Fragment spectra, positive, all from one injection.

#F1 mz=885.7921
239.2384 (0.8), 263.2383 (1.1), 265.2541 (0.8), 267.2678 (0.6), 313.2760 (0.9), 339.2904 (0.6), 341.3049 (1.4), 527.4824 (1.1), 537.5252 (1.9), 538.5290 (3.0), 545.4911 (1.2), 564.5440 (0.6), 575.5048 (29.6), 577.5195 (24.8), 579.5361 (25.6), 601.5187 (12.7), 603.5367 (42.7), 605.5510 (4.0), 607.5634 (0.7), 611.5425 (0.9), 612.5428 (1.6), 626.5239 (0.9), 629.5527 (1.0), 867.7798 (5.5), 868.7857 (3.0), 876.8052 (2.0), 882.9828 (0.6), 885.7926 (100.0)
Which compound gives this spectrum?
Ion formula probably C57H105O6+. RT 639 s.
Peak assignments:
  537.5252 C35H69O3+
  575.5048 C37H67O4+
  577.5195 C37H69O4+
  579.5361 C37H71O4+
  601.5187 C39H69O4+
  603.5367 C39H71O4+
  605.5510 C39H73O4+
  867.7798 C57H103O5+ (loss of H2O)
  885.7926 precursor

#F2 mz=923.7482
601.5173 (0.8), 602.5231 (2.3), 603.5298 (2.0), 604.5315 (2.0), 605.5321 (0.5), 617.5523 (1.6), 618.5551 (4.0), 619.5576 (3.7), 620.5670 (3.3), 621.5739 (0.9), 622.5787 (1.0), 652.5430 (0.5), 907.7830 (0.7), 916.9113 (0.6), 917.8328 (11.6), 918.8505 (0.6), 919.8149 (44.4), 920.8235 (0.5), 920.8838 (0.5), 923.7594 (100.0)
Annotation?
Ion formula probably C57H104KO6+. RT 640 s.

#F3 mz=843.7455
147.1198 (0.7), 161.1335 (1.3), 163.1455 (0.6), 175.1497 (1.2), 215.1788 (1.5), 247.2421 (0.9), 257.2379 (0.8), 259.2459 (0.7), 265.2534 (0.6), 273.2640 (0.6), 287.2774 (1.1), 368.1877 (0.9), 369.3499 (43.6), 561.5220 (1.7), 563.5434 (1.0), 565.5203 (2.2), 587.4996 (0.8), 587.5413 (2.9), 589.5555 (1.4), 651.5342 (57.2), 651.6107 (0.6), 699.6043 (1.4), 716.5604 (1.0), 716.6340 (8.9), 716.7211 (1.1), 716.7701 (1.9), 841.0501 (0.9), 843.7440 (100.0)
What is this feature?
Ion formula probably C52H100NaO6+. This scan alone may not settle the call. RT 640 s.

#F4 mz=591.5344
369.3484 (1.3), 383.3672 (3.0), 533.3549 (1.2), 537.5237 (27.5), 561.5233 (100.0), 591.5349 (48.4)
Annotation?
Ion formula probably C38H71O4+. RT 643 s.
Peak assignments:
  537.5237 C35H69O3+ (loss of C3H2O)
  561.5233 C37H69O3+ (loss of CH2O)
  591.5349 precursor

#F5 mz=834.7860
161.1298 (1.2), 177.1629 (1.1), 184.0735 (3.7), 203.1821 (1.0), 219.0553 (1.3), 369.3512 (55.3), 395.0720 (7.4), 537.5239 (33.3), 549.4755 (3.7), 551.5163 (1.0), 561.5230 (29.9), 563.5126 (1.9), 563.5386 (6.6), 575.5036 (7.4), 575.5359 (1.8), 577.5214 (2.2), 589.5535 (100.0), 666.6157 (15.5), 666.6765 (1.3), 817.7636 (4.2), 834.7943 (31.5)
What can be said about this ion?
Ion formula probably C53H104NO5+. RT 645 s.
Peak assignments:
  369.3512 C27H45+
  537.5239 C35H69O3+
  561.5230 C37H69O3+
  563.5386 C37H71O3+
  589.5535 C39H73O3+
  817.7636 C53H101O5+ (loss of NH3)
  834.7943 precursor

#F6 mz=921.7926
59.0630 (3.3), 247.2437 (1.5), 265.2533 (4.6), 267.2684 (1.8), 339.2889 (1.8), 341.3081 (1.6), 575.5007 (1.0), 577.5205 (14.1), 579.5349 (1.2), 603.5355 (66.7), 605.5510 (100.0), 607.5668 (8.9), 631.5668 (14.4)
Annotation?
Ion formula probably C58H106NaO6+. RT 646 s.
Peak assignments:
  265.2533 C18H33O+

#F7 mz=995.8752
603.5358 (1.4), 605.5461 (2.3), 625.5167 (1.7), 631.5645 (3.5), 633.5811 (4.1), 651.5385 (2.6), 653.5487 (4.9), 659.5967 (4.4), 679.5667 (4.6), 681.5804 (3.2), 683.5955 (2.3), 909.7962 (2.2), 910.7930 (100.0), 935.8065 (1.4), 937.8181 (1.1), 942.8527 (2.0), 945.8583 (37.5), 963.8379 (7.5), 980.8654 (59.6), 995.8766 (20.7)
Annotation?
Ion formula probably C63H115N2O6+. Another ion of the same compound would help confirm this. RT 647 s.

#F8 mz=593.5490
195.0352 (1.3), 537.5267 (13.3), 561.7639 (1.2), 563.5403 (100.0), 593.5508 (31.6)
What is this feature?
Likely inorganic or metal-containing ion. RT 653 s.

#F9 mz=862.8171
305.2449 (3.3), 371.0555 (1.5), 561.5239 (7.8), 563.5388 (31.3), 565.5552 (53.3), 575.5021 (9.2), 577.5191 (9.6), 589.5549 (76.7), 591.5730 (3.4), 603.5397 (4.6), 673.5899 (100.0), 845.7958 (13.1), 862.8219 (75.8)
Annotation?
Ion formula C55H108NO5+; adduct and structure open. RT 658 s.
Peak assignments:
  561.5239 C37H69O3+
  563.5388 C37H71O3+
  565.5552 C37H73O3+
  577.5191 C37H69O4+
  589.5549 C39H73O3+
  845.7958 C55H105O5+ (loss of NH3)
  862.8219 precursor

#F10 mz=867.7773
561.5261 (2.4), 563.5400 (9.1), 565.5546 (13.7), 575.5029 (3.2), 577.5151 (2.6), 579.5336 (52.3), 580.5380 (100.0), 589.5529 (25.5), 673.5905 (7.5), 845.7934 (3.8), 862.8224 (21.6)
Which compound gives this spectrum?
Ion formula probably C55H104NaO5+. Another ion of the same compound would help confirm this. RT 659 s.

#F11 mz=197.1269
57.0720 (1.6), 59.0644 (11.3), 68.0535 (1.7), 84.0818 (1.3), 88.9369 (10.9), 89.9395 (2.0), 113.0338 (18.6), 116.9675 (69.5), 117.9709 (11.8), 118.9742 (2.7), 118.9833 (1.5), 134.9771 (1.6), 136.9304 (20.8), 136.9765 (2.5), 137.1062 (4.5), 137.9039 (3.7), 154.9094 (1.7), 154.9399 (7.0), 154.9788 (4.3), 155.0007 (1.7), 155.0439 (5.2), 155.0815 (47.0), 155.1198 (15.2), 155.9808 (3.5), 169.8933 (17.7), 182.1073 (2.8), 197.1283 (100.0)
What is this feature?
Ion C10H17N2O2+, likely [M+H]+ of C10H16N2O2; structure open. RT 788 s.

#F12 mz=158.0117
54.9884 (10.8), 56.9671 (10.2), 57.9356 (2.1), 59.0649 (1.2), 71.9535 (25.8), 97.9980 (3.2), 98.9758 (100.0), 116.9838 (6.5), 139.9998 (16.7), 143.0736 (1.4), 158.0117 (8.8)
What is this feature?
Likely inorganic or metal-containing ion. RT 790 s.

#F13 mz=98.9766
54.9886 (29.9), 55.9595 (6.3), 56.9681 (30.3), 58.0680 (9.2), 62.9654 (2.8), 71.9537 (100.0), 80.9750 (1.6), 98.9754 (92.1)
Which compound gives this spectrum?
Likely inorganic or metal-containing ion. RT 801 s.

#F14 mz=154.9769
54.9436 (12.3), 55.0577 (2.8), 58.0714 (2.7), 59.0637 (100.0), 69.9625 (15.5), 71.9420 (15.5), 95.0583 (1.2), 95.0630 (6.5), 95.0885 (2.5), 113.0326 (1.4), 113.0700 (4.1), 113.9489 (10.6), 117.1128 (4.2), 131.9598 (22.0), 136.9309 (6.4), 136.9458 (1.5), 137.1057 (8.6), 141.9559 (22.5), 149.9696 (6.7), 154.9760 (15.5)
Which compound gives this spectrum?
Likely inorganic or metal-containing ion. RT 803 s.

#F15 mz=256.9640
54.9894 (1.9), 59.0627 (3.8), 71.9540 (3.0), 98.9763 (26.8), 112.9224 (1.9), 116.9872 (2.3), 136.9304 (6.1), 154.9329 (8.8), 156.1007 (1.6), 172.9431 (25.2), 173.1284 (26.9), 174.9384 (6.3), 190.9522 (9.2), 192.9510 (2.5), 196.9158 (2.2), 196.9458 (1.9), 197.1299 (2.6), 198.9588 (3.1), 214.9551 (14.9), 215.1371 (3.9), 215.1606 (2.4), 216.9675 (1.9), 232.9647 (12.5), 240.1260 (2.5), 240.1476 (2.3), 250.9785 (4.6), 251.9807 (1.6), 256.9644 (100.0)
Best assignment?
Likely inorganic or metal-containing ion. RT 804 s.

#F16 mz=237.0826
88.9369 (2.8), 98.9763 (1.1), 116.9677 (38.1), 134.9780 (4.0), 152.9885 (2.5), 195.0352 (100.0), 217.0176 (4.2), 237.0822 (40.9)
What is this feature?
Probably not a sample metabolite as such: calcium adduct ion, CaC8H21O3S+. RT 815 s.

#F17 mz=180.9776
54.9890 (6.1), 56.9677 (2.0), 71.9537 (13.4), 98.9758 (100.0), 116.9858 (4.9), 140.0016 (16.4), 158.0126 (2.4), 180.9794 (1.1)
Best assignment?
Likely inorganic or metal-containing ion. RT 816 s.

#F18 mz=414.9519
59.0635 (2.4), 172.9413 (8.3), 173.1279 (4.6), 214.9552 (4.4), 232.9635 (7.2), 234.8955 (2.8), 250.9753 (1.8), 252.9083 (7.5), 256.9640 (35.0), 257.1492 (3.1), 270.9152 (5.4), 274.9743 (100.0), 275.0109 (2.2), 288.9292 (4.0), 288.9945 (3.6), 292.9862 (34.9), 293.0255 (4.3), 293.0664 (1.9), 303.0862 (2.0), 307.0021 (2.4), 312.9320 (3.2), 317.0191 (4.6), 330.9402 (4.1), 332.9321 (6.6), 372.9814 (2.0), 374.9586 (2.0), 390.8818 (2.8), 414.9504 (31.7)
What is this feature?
Likely inorganic or metal-containing ion. RT 817 s.

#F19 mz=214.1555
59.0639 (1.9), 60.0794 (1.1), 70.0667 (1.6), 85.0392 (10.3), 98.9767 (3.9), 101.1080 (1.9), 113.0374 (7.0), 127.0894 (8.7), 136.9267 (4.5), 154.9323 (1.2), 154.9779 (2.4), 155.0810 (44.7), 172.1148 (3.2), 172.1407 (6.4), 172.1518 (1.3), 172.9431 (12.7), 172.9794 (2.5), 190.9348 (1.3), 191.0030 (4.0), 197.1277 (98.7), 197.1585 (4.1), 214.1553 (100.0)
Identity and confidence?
Ion C10H20N3O2+, likely [M+H]+ of C10H19N3O2; structure open. This scan alone may not settle the call. RT 822 s.
Peak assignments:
  85.0392 C3H5N2O+
  155.0810 C7H11N2O2+ (loss of C3H9N)
  197.1277 C10H17N2O2+ (loss of NH3)
  214.1553 precursor

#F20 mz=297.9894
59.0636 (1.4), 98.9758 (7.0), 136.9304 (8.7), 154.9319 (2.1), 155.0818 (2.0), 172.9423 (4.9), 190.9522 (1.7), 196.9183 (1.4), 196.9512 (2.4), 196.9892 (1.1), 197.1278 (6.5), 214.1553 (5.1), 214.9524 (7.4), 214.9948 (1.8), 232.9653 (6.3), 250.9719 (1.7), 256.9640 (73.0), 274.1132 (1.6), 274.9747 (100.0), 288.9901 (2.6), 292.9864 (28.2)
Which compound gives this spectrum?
Likely inorganic or metal-containing ion. RT 822 s.

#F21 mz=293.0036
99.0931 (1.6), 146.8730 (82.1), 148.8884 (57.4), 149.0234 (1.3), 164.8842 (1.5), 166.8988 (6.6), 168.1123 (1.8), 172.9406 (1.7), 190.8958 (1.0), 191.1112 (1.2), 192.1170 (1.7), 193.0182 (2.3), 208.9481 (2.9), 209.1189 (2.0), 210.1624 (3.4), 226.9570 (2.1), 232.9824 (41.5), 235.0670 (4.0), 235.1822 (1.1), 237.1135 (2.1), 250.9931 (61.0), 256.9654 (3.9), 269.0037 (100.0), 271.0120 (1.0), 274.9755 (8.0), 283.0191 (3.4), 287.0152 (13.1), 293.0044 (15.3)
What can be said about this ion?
Precursor loses C2H2O to 250.9931, C2H4O2 to 232.9824. Formula: undetermined. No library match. RT 834 s.

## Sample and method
Species: Rattus norvegicus
Preparation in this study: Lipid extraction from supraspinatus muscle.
Time: 10 days after surgery
Health: rotator cuff tear
Material: supraspinatus muscle
Setting: right shoulder
Data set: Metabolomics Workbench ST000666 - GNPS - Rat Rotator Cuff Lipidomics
